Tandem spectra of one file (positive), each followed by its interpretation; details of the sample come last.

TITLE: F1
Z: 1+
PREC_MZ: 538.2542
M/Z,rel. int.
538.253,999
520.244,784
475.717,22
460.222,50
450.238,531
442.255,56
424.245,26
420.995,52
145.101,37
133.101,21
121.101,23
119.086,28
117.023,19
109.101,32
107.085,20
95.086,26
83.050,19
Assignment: Mass differences fit H2O to 520.244. Tentative formulas, best first: C25H42NNaO8P+ (82% of fragment height); C29H36N3O7+ (77% of fragment height). The first would be C25H42NO8P as [M+Na]+. If C25H42NNaO8P+: peaks explained: 520.244 C25H40NNaO7P+, 450.238 C22H38NNaO5P+, 145.101 C11H13+, 109.101 C8H13+. RT = 8.4 min

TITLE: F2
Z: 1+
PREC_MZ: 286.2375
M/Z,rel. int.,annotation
269.176,346,
258.185,374,
251.165,716,
241.179,223,C14H25O3+ (C2H7N lost)
233.154,488,
223.169,417,C14H23O2+ (C2H9NO lost)
205.159,308,C14H21O+ (C2H11NO2 lost)
158.190,999,C10H24N+
135.117,204,C10H15+
133.101,220,C10H13+
123.080,225,C8H11O+
121.101,322,C9H13+
119.086,191,C9H11+
109.101,401,C8H13+
106.065,235,C7H8N+
97.065,335,C6H9O+
95.086,400,C7H11+
81.070,353,C6H9+
Assignment: Ion formula probably C16H32NO3+. RT = 8.4 min

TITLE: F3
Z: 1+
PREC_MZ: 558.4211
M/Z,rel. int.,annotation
541.395,28,
291.217,51,C15H31O5+
251.186,25,
233.175,184,C12H25O4+
175.133,424,C9H19O3+
117.091,999,C6H13O2+
115.076,209,C6H11O2+
101.097,49,C6H13O+
99.081,62,C6H11O+
97.065,33,
89.060,46,C4H9O2+
87.045,61,C4H7O2+
Assignment: Tentatively PPG (9), CC(O)COC(C)COC(C)COC(C)COC(C)COC(C)COC(C)COC(C)COC(C)CO (C27H56O10, [M+NH4]+). Likely class: Organooxygen compounds. RT = 8.6 min.
Ranked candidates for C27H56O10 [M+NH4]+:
- PPG (9), CC(O)COC(C)COC(C)COC(C)COC(C)COC(C)COC(C)COC(C)COC(C)CO, p=67%
- none of these, p=33%

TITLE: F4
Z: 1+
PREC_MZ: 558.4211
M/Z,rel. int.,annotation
291.216,90,
233.175,196,C12H25O4+
215.164,139,C12H23O3+
175.133,361,C9H19O3+
157.123,186,C9H17O2+
155.107,155,C9H15O2+
143.107,74,C8H15O2+
127.112,80,C8H15O+
117.091,999,C6H13O2+
115.076,283,C6H11O2+
101.097,69,C6H13O+
101.060,61,C5H9O2+
99.081,629,C6H11O+
97.065,156,C6H9O+
89.060,160,C4H9O2+
85.065,187,C5H9O+
83.086,124,C6H11+
81.070,211,C6H9+
Assignment: Tentatively PPG (9), CC(O)COC(C)COC(C)COC(C)COC(C)COC(C)COC(C)COC(C)COC(C)CO or a related isomer (C27H56O10, [M+NH4]+). RT = 8.7 min.
Ranked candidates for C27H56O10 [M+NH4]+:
- PPG (9), CC(O)COC(C)COC(C)COC(C)COC(C)COC(C)COC(C)COC(C)COC(C)CO, p=17%
- none of these, p=83%

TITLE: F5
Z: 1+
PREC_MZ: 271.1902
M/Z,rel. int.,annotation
271.191,646,C15H27O4+ (precursor)
253.179,169,C15H25O3+ (H2O lost)
239.091,219,
235.169,999,C15H23O2+ (2 H2O lost)
217.159,370,C15H21O+ (3 H2O lost)
207.174,422,C14H23O+ (CH2O2 + H2O lost)
199.148,174,C15H19+ (H8O4 lost)
189.164,602,C14H21+ (CH6O4 lost)
137.096,250,C9H13O+
133.101,220,C10H13+
123.081,206,C8H11O+
121.101,212,C9H13+
119.086,270,C9H11+
111.081,210,C7H11O+
109.102,210,C8H13+
97.065,197,C6H9O+
95.086,373,C7H11+
81.070,178,C6H9+
Assignment: Ion C15H27O4+, likely [M+H]+ of C15H26O4; structure open. RT = 8.7 min

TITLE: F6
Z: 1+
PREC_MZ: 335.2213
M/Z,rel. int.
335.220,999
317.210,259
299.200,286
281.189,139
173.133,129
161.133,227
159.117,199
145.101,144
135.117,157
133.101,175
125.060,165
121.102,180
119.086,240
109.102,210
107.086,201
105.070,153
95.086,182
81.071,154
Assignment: Mass differences fit H2O to 317.210, 2 H2O to 299.200. By mass alone: 173.133 C13H17+, 161.133 C12H17+, 145.101 C11H13+, 135.117 C10H15+, 133.101 C10H13+, 125.060 C7H9O2+, 121.102 C9H13+, 119.086 C9H11+, 109.102 C8H13+, 107.086 C8H11+, 105.070 C8H9+, 95.086 C7H11+. RT = 9.0 min

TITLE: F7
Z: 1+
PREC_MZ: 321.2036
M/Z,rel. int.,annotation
321.204,999,C17H30NaO4+ (precursor)
303.193,239,C17H28NaO3+ (H2O lost)
275.198,30,C16H28NaO2+ (CH2O2 lost)
259.203,70,C16H28NaO+ (CH2O3 lost)
233.187,234,C14H26NaO+ (C3H4O3 lost)
159.117,16,C12H15+
145.101,19,C11H13+
133.101,23,C10H13+
123.080,17,C8H11O+
121.101,17,C9H13+
119.086,18,C9H11+
111.006,20,C3H4NaO3+
109.101,23,C8H13+
107.086,23,C8H11+
105.070,17,C8H9+
95.086,23,C7H11+
93.070,18,C7H9+
81.071,17,C6H9+
Assignment: Ion formula probably C17H30NaO4+. RT = 9.3 min

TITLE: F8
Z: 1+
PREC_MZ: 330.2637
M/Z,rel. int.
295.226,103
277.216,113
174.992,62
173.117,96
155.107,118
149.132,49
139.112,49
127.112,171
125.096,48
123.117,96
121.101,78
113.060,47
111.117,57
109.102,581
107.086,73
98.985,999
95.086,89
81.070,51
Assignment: Ion C18H36NO4+, likely [M+NH4]+ of C18H32O4; structure open. RT = 9.3 min

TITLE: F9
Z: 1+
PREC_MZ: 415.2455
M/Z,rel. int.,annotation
415.248,550,C18H40O8P+ (precursor)
315.157,138,C12H28O7P+
299.161,327,
243.099,145,C8H20O6P+
225.090,190,C8H18O5P+
199.073,999,C6H16O5P+
143.010,315,C2H8O5P+
125.000,450,C2H6O4P+
123.081,169,C8H11O+
121.102,130,C9H13+
119.086,150,C9H11+
109.065,161,C7H9O+
107.086,183,C8H11+
101.097,305,C6H13O+
98.985,298,H4O4P+
95.086,141,C7H11+
83.086,277,C6H11+
81.070,130,C6H9+
Assignment: Likely bis(2-butoxyethyl) 2-(3-hydroxybutoxy)ethyl phosphate, CCCCOCCOP(=O)(OCCOCCCC)OCCOCCC(C)O or a close isomer (C18H39O8P, [M+H]+). Likely class: Organic phosphoric acids and derivatives. RT = 9.5 min

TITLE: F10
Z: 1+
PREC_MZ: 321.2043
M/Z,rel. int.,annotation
321.204,999,C17H30NaO4+ (precursor)
303.231,80,
303.195,145,
175.148,115,C13H19+
159.117,86,C12H15+
147.117,122,C11H15+
135.117,83,C10H15+
133.101,155,C10H13+
123.081,116,C8H11O+
121.101,140,C9H13+
119.086,174,C9H11+
109.101,144,C8H13+
109.065,98,C7H9O+
107.086,129,C8H11+
105.070,98,C8H9+
95.086,190,C7H11+
93.070,109,C7H9+
81.070,154,C6H9+
Assignment: Ion formula probably C17H30NaO4+. Another ion of the same compound would help confirm this. RT = 9.5 min

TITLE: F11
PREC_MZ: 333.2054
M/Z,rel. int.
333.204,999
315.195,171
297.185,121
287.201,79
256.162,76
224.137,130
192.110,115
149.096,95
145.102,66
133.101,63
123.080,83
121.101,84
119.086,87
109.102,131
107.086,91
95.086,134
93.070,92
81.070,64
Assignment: Mass differences fit H2O to 315.195, 2 H2O to 297.185, CH2O2 to 287.201. By mass alone: 149.096 C10H13O+, 145.102 C11H13+, 133.101 C10H13+, 123.080 C8H11O+, 121.101 C9H13+, 119.086 C9H11+, 109.102 C8H13+, 107.086 C8H11+, 95.086 C7H11+, 93.070 C7H9+, 81.070 C6H9+. RT = 9.6 min

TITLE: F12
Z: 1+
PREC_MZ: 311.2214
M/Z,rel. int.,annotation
293.212,475,C18H29O3+ (H2O lost)
279.123,527,
275.201,706,C18H27O2+ (2 H2O lost)
251.127,809,
247.205,301,C17H27O+ (CH2O2 + H2O lost)
247.096,729,
230.130,999,
219.102,681,
209.117,456,C12H17O3+
191.107,422,
145.065,328,C10H9O+
123.081,292,C8H11O+
121.101,398,C9H13+
119.086,273,C9H11+
109.101,585,C8H13+
107.086,392,C8H11+
95.086,484,C7H11+
81.070,283,C6H9+
Assignment: The ion is C18H31O4+. RT = 9.6 min

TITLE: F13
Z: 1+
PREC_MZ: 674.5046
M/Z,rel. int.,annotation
291.216,45,
233.174,190,C12H25O4+
215.164,61,C12H23O3+
175.133,416,C9H19O3+
159.139,40,C9H19O2+
157.123,107,C9H17O2+
155.107,62,C9H15O2+
143.106,45,C8H15O2+
117.091,999,C6H13O2+
115.076,366,C6H11O2+
101.096,75,C6H13O+
101.060,40,
99.081,288,C6H11O+
97.065,87,C6H9O+
89.060,47,C4H9O2+
85.065,84,C5H9O+
83.086,40,C6H11+
81.070,85,C6H9+
Assignment: Tentatively PPG (11), CC(O)COC(C)COC(C)COC(C)COC(C)COC(C)COC(C)COC(C)COC(C)COC(C)COC(C)CO (C33H68O12, [M+NH4]+). Likely class: Organooxygen compounds. RT = 9.6 min.
Ranked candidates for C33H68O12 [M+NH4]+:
- PPG (11), CC(O)COC(C)COC(C)COC(C)COC(C)COC(C)COC(C)COC(C)COC(C)COC(C)COC(C)CO, p=69%
- none of these, p=31%

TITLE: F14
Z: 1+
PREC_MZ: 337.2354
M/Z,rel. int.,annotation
337.234,999,C18H34NaO4+ (precursor)
319.225,709,C18H32NaO3+ (H2O lost)
301.216,161,
275.235,98,C17H32NaO+ (CH2O3 lost)
159.118,107,C12H15+
149.132,135,C11H17+
147.117,108,C11H15+
137.096,129,C9H13O+
133.101,137,C10H13+
123.081,309,C8H11O+
121.102,177,C9H13+
119.086,143,C9H11+
109.102,277,C8H13+
109.065,105,C7H9O+
107.086,162,C8H11+
95.086,234,C7H11+
93.070,115,C7H9+
81.070,153,C6H9+
Assignment: Ion formula probably C18H34NaO4+. Another ion of the same compound would help confirm this. RT = 9.8 min

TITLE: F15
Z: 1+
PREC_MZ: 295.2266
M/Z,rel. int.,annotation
295.226,619,C18H31O3+ (precursor)
278.220,315,
277.216,633,C18H29O2+ (H2O lost)
180.147,280,
170.154,999,
149.133,213,C11H17+
137.096,259,C9H13O+
135.117,289,C10H15+
121.101,375,C9H13+
119.086,226,C9H11+
109.101,372,C8H13+
107.086,313,C8H11+
99.081,230,C6H11O+
95.086,589,C7H11+
93.070,338,C7H9+
88.076,312,
81.070,438,C6H9+
79.055,232,C6H7+
Assignment: The ion is C18H31O3+. RT = 10.0 min

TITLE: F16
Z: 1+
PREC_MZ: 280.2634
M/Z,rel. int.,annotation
280.263,392,C18H34NO+ (precursor)
263.237,571,C18H31O+ (NH3 lost)
245.226,638,C18H29+ (H2O + NH3 lost)
161.133,235,
149.133,188,C11H17+
147.117,288,C11H15+
135.117,250,C10H15+
133.101,345,C10H13+
123.117,333,C9H15+
121.101,316,C9H13+
119.086,245,C9H11+
109.102,669,C8H13+
107.086,259,C8H11+
97.102,397,C7H13+
95.086,999,C7H11+
93.070,221,C7H9+
83.086,470,C6H11+
81.071,981,C6H9+
Assignment: Likely the lipid FA 18:2 amide (C18H33NO, [M+H]+). RT = 10.0 min

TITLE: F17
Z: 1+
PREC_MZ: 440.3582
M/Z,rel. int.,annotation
423.335,140,
408.230,496,
202.063,380,
185.037,606,
184.052,451,
175.133,88,C9H19O3+
173.154,999,C10H21O2+
167.026,215,
166.041,87,
133.086,137,C6H13O3+
131.049,187,C9H7O+
117.091,414,C6H13O2+
115.112,456,C7H15O+
103.039,345,C4H7O3+
95.086,94,C7H11+
89.060,349,C4H9O2+
85.102,88,C6H13+
81.070,100,C6H9+
Assignment: Ion C22H50NO7+, likely [M+NH4]+ of C22H46O7; structure open. Likely class: Organooxygen compounds. This scan alone may not settle the call. RT = 10.0 min

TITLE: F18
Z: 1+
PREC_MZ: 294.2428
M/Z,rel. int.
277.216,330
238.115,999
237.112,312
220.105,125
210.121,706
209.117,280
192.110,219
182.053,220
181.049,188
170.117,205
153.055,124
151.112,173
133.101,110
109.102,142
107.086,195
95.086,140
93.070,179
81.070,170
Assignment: The ion is C18H32NO2+. This scan alone may not settle the call. Much of the strong signal is not assigned to this ion. RT = 10.1 min

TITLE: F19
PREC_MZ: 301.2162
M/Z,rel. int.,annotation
301.215,684,C20H29O2+ (precursor)
283.283,999,
283.206,606,C20H27O+ (H2O lost)
266.256,320,
248.245,353,
223.148,291,C17H19+ (C3H10O2 lost)
157.101,317,C12H13+
145.101,293,C11H13+
135.117,266,C10H15+
133.101,285,C10H13+
121.101,311,C9H13+
109.102,353,C8H13+
107.086,338,C8H11+
97.102,277,C7H13+
95.086,387,C7H11+
93.070,261,C7H9+
83.086,334,C6H11+
81.070,384,C6H9+
Assignment: The ion is C20H29O2+. RT = 10.2 min

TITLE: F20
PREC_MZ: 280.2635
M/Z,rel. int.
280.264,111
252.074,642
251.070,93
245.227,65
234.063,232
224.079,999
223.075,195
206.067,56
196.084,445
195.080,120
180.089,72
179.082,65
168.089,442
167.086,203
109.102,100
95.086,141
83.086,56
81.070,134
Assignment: The ion is C18H34NO+. This scan alone may not settle the call. Much of the strong signal is not assigned to this ion. RT = 10.2 min

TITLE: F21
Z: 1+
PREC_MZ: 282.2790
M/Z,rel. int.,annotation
282.278,999,C18H36NO+ (precursor)
265.253,325,C18H33O+ (NH3 lost)
247.242,256,C18H31+ (H2O + NH3 lost)
241.236,653,
232.215,280,
210.186,278,C13H24NO+ (C5H12 lost)
149.133,319,C11H17+
135.117,428,C10H15+
123.118,249,C9H15+
121.102,346,C9H13+
111.117,260,C8H15+
111.081,487,C7H11O+
109.102,407,C8H13+
107.086,303,C8H11+
97.102,511,C7H13+
95.086,418,C7H11+
83.086,526,C6H11+
81.070,514,C6H9+
Assignment: Ion C18H36NO+, likely [M+H]+ of C18H35NO; structure open. RT = 10.4 min

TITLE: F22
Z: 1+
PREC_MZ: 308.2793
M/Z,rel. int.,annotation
291.253,193,C16H35O4+ (NH3 lost)
229.217,28,
151.097,805,C6H15O4+
133.102,37,
133.086,276,
107.071,51,C4H11O3+
105.071,23,
99.118,24,
95.086,37,
93.071,34,
89.060,999,
85.102,179,C6H13+
83.086,36,
82.882,20,
81.070,46,C6H9+
Assignment: Tentatively 2-[2-(2-decoxyethoxy)ethoxy]ethanol, CCCCCCCCCCOCCOCCOCCO or a related isomer (C16H34O4, [M+NH4]+). Likely class: Organooxygen compounds. RT = 10.4 min.
Ranked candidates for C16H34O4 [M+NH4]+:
- 2-[2-(2-decoxyethoxy)ethoxy]ethanol, CCCCCCCCCCOCCOCCOCCO, p=56%
- 2-[2-[2-(8-methylnonoxy)ethoxy]ethoxy]ethanol, CC(C)CCCCCCCOCCOCCOCCO, p=11%
- none of these, p=33%

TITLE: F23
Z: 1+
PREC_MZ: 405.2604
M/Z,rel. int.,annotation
405.262,172,C22H38NaO5+ (precursor)
328.015,32,
288.968,23,
226.090,22,
184.043,48,
167.034,92,C8H7O4+
149.023,999,C8H5O3+
127.112,197,C8H15O+
109.102,202,C8H13+
85.065,21,
Assignment: Tentatively Triton X-45(n=4), CC(C)(C)CC(C)(C)c1ccc(OCCOCCOCCOCCO)cc1 or a related isomer (C22H38O5, [M+Na]+). Likely class: Benzene and substituted derivatives. Another ion of the same compound would help confirm this. RT = 10.4 min

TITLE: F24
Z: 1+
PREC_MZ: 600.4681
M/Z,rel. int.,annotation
415.254,143,C18H39O10+
287.258,31,
243.232,50,C15H31O2+
235.117,30,
221.138,34,
207.123,21,
177.112,163,C8H17O4+
175.096,21,
147.102,31,
147.065,69,C6H11O4+
133.086,625,C6H13O3+
131.070,53,C6H11O3+
117.091,56,C6H13O2+
103.076,82,C5H11O2+
103.039,685,C4H7O3+
89.060,999,C4H9O2+
87.045,141,C4H7O2+
85.102,144,C6H13+
Assignment: Likely Polidocanol, CCCCCCCCCCCCOCCOCCOCCOCCOCCOCCOCCOCCOCCO or a close isomer (C30H62O10, [M+NH4]+). Likely class: Organooxygen compounds. RT = 10.5 min.
Ranked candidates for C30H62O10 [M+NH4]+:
- Polidocanol, CCCCCCCCCCCCOCCOCCOCCOCCOCCOCCOCCOCCOCCO, p=82%
- none of these, p=18%

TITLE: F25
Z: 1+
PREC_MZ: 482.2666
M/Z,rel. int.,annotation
450.240,382,
408.229,306,
390.219,167,
244.073,104,C14H12O4+•
226.062,275,C11H13ClNO2+
224.200,119,C14H26NO+
202.062,292,C9H13ClNO2+
189.163,108,C14H21+
185.036,118,C9H10ClO2+
184.052,474,C9H11ClNO+
167.025,234,C9H8ClO+
166.041,568,C9H9ClN+
149.059,149,C9H9O2+
148.075,396,C9H10NO+
131.049,999,C9H7O+
130.065,125,C9H8N+
95.086,118,C7H11+
81.070,144,C6H9+
Assignment: Tentatively Malyngamide D acetate, CCCCCCCC(CC=CCCC(=O)NCC(=CCl)C1=CCCC(OC(C)=O)C1=O)OC or a related isomer (C26H40ClNO5, [M+H]+). RT = 10.6 min.
Ranked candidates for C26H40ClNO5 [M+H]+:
- Malyngamide D acetate, CCCCCCCC(CC=CCCC(=O)NCC(=CCl)C1=CCCC(OC(C)=O)C1=O)OC, p=36%
- none of these, p=64%

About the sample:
Source given for the study: environmental samples
Acquired on: Q Exactive
Study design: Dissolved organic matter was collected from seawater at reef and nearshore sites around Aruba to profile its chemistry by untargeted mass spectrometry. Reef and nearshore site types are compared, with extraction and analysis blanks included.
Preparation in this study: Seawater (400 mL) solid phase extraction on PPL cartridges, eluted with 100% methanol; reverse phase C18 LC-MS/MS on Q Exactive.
Material: seawater dissolved organic matter
Method: C18 reverse phase, Q Exactive
Setting: nearshore
Depth (m): 10
Extract: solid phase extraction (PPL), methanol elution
Dataset: DOM samples from Aruba 2019
